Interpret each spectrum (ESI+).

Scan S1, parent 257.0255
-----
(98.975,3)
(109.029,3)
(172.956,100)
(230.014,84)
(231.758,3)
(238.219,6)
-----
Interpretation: Ion formula probably C11H11Cl2N2O+. A better scan would help confirm this. Retention 198 s.

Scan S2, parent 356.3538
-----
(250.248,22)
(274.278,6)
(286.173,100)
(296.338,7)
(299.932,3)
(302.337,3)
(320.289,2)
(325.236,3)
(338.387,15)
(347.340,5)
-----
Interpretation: Ion formula probably C22H46NO2+. Much of the strong signal is not assigned to this ion. Retention 199 s.

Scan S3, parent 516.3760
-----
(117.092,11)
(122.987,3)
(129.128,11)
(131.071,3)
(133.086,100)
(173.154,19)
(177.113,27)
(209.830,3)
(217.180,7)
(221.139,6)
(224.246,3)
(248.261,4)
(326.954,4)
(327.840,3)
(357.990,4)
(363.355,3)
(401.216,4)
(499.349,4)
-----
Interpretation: Main product ions: 177.113 C8H17O4+, 133.086 C6H13O3+. Tentatively CCCCCCOCCOCCOCCOCCOCCOCCOCCOCCOCCO (C24H50O10, [M+NH4]+). Class: Organooxygen compounds. Retention 208 s.
Structure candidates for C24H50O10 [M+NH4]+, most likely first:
CCCCCCOCCOCCOCCOCCOCCOCCOCCOCCOCCO, p=60%
CCC(C)CCOCCOCCOCCOCCOCCOCCOCCOCCOCCO (in silico), p=3%
not listed, p=37%

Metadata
Sample origin: Homo sapiens
MS platform: LTQ Orbitrap Velos
Treatment: viral protein orf6 plasmid
Time: 48 h
Material: cells
Strain: HEK293T
Dataset: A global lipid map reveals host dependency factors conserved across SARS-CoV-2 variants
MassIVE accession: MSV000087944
